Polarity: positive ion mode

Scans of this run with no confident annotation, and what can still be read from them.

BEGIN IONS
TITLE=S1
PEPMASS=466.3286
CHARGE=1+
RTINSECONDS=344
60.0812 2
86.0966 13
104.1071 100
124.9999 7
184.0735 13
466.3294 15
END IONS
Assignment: Tentatively the lipid LPC O-15:1 (C23H48NO6P, [M+H]+). (p = 0.67).
Annotated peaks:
  86.0966 C5H12N+
  104.1071 C5H14NO+
  124.9999 C2H6O4P+
  184.0735 C5H15NO4P+
  466.3294 C23H49NO6P+ (precursor)

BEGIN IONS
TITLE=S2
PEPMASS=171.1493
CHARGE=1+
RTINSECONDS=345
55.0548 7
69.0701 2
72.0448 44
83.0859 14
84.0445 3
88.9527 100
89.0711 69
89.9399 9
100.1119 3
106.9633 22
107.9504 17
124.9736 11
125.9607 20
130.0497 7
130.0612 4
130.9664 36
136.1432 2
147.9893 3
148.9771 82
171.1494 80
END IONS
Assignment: C9H19N2O+; most likely C9H18N2O as [M+H]+. No structure assigned. Much of the strong signal is not assigned to this ion.

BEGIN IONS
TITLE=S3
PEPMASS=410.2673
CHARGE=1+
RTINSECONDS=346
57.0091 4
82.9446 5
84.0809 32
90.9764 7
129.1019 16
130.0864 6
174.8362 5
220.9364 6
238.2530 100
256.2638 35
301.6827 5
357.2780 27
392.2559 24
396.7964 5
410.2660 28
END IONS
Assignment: Likely the lipid LPE O-14:1 (C19H40NO6P, [M+H]+). (p = 0.85).
Annotated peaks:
  84.0809 C5H10N+
  130.0864 C6H12NO2+
  238.2530 C16H32N+
  256.2638 C16H34NO+
  392.2559 C19H39NO5P+ (H2O lost)
  410.2660 C19H41NO6P+ (precursor)

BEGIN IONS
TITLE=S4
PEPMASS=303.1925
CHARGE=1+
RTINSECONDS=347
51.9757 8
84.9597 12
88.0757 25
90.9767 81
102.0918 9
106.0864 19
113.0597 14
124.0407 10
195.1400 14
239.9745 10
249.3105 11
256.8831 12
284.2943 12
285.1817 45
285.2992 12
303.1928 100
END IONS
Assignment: Ion formula probably C17H28NaO3+. This scan alone may not settle the call.

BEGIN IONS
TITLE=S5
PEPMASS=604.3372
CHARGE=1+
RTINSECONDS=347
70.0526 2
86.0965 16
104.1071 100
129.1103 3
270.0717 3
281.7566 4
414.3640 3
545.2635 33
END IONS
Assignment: Neutral losses: C3H9N to 545.2635. Small ions: 104.1071 C5H14NO+, 86.0965 C5H12N+. Commonly read as 104.1071 (choline), 86.0965 (leucine or isoleucine immonium), though other structures fit.

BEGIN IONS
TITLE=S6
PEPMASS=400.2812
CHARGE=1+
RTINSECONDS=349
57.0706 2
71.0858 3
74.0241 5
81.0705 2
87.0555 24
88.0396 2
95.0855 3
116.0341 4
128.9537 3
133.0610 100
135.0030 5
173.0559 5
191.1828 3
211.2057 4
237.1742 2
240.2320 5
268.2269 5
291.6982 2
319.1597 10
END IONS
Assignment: [M+H]+ of C20H37N3O5; a weak lead is CCCCCCCCCCCCCC(=O)NCC(=O)NC(CC(N)=O)C(=O)O or something close to it. Class: Carboxylic acids and derivatives. (p = 0.67).
Annotated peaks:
  74.0241 C2H4NO2+
  87.0555 C3H7N2O+
  116.0341 C4H6NO3+
  133.0610 C4H9N2O3+
  135.0030 C2H3N2O5+
  173.0559 C6H9N2O4+
  240.2320 C15H30NO+
  268.2269 C16H30NO2+
Ranked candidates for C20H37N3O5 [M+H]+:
  CCCCCCCCCCCCCC(=O)NCC(=O)NC(CC(N)=O)C(=O)O: 67%
  not listed: 33%

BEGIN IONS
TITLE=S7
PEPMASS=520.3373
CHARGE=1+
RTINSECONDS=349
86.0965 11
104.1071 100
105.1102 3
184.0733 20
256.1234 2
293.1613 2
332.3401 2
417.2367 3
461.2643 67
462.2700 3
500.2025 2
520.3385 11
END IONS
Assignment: C24H52NNaO7P+; most likely C24H52NO7P as [M+Na]+. No structure assigned. Class: Glycerophospholipids. (p = 0.98).
Annotated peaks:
  86.0965 C5H12N+
  104.1071 C5H14NO+
  461.2643 C21H43NaO7P+ (C3H9N lost)
  520.3385 C24H52NNaO7P+ (precursor)
Ranked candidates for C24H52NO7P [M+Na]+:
  1-O-(1-hydroxyhexadecyl)-glycero-3-phosphocholine, CCCCCCCCCCCCCCCC(O)OCC(O)COP(=O)([O-])OCC[N+](C)(C)C: 17%
  CCCCCCCCCCCCCCCCOOCC(O)COP(=O)([O-])OCC[N+](C)(C)C: 5%
  not listed: 78%

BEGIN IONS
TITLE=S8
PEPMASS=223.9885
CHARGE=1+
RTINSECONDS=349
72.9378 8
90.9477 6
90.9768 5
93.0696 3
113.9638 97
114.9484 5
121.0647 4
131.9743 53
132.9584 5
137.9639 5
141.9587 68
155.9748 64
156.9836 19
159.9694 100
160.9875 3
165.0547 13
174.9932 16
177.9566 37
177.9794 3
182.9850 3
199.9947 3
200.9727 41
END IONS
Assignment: Likely inorganic or metal-containing ion. (p = 0.80)

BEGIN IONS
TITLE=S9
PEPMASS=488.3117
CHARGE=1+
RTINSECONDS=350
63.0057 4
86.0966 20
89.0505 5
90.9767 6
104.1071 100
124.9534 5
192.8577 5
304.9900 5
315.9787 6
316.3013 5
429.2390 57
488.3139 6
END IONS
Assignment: C23H48NNaO6P+; most likely C23H48NO6P as [M+Na]+. No structure assigned. Class: Glycerophospholipids. (p = 0.95).
Annotated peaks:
  86.0966 C5H12N+
  104.1071 C5H14NO+
  316.3013 C22H38N+
  429.2390 C20H39NaO6P+ (C3H9N lost)
  488.3139 C23H48NNaO6P+ (precursor)

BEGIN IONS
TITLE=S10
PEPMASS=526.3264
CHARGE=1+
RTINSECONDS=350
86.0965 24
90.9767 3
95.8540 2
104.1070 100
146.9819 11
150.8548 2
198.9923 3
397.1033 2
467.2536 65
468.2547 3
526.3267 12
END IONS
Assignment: Likely the lipid LPC O-18:3 (C26H50NO6P, [M+Na]+). Another ion of the same compound would help confirm this. (p = 0.87).
Annotated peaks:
  86.0965 C5H12N+
  104.1070 C5H14NO+
  146.9819 C2H5NaO4P+
  467.2536 C23H41NaO6P+ (C3H9N lost)
  526.3267 C26H50NNaO6P+ (precursor)

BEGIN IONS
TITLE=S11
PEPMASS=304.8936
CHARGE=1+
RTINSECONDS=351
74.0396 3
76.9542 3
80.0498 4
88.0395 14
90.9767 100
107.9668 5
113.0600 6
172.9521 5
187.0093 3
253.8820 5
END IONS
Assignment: Likely inorganic or metal-containing ion. (p = 0.80)

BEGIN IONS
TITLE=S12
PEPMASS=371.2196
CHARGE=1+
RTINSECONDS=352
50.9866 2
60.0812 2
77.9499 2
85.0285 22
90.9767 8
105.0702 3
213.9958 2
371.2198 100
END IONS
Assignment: Ion formula probably C21H32NaO4+. This scan alone may not settle the call. (p = 0.84).
Annotated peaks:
  85.0285 C4H5O2+
  105.0702 C8H9+
  371.2198 C21H32NaO4+ (precursor)

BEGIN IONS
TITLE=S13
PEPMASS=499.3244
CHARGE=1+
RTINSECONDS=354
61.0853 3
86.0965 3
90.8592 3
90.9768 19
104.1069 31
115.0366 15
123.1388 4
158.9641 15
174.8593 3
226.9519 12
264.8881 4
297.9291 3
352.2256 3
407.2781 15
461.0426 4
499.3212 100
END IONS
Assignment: Small ions: 104.1069 C5H14NO+, 86.0965 C5H12N+. Commonly read as 104.1069 (choline), though other structures fit.

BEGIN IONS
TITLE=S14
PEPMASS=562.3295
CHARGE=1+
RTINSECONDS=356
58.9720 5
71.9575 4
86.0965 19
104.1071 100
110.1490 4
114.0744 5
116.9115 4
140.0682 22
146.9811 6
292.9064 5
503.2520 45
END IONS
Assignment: Tentatively the lipid LPC 18:0 (C26H54NO7P, [M+K]+). (p = 0.55).
Annotated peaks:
  86.0965 C5H12N+
  104.1071 C5H14NO+
  503.2520 C23H45KO7P+ (C3H9N lost)

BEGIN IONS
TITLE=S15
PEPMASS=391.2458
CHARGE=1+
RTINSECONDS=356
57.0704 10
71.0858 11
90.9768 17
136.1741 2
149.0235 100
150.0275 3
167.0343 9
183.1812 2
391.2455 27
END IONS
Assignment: Ion formula probably C21H36NaO5+. Another ion of the same compound would help confirm this. (p = 0.67).
Annotated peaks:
  57.0704 C4H9+
  71.0858 C5H11+
  149.0235 C8H5O3+
  167.0343 C8H7O4+
  391.2455 C21H36NaO5+ (precursor)

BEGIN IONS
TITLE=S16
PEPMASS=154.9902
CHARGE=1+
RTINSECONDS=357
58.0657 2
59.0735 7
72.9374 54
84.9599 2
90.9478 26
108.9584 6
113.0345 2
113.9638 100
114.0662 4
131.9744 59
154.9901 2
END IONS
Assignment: Likely inorganic or metal-containing ion. (p = 0.80)

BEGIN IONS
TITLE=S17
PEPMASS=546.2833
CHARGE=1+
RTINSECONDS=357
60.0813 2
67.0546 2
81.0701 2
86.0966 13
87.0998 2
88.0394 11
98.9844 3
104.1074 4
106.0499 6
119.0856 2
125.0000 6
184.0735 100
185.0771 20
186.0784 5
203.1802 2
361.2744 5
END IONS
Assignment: Tentatively the lipid LPS 20:4 (C26H44NO9P, [M+H]+). (p = 0.67).
Annotated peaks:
  86.0966 C5H12N+
  88.0394 C3H6NO2+
  104.1074 C5H14NO+
  106.0499 C3H8NO3+
  125.0000 C2H6O4P+
  184.0735 C5H15NO4P+
  361.2744 C23H37O3+

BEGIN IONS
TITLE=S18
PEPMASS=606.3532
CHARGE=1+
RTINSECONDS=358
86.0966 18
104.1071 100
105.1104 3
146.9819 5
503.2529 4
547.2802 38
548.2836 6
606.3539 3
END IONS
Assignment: Tentatively the lipid LPC 23:5 (C31H54NO7P, [M+Na]+). (p = 0.53).
Annotated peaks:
  86.0966 C5H12N+
  104.1071 C5H14NO+
  146.9819 C2H5NaO4P+
  547.2802 C28H45NaO7P+ (C3H9N lost)
  606.3539 C31H54NNaO7P+ (precursor)

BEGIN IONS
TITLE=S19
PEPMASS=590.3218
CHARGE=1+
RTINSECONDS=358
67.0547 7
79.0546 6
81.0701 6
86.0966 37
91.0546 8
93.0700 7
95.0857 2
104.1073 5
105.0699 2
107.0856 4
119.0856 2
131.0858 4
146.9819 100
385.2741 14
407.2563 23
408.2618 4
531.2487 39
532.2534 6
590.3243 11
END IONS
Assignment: Tentatively the lipid LPC 22:6 (C30H50NO7P, [M+Na]+). (p = 0.60).
Annotated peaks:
  67.0547 C5H7+
  79.0546 C6H7+
  81.0701 C6H9+
  86.0966 C5H12N+
  91.0546 C7H7+
  93.0700 C7H9+
  104.1073 C5H14NO+
  107.0856 C8H11+
  131.0858 C10H11+
  146.9819 C2H5NaO4P+
  385.2741 C25H37O3+
  531.2487 C27H41NaO7P+ (C3H9N lost)
  590.3243 C30H50NNaO7P+ (precursor)

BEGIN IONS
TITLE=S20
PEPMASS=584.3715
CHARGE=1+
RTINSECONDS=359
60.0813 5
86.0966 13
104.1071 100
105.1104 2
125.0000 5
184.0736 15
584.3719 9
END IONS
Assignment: Ion formula probably C31H55NO7P+. Class: Glycerophospholipids. (p = 0.78).
Annotated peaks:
  60.0813 C3H10N+
  86.0966 C5H12N+
  104.1071 C5H14NO+
  125.0000 C2H6O4P+
  184.0736 C5H15NO4P+
  584.3719 C31H55NO7P+ (precursor)

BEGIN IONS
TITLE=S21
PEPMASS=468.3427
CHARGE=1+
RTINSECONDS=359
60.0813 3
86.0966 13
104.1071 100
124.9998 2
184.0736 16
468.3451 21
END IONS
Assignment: Ion formula probably C23H51NO6P+. This scan alone may not settle the call. (p = 0.58).
Annotated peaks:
  86.0966 C5H12N+
  104.1071 C5H14NO+
  184.0736 C5H15NO4P+
  468.3451 C23H51NO6P+ (precursor)

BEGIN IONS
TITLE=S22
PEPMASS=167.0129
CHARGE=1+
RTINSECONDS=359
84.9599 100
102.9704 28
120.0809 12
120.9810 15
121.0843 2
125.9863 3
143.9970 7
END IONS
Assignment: Probably not a sample metabolite as such: calcium adduct ion, CaC5H7N2O2+. (p = 0.86)
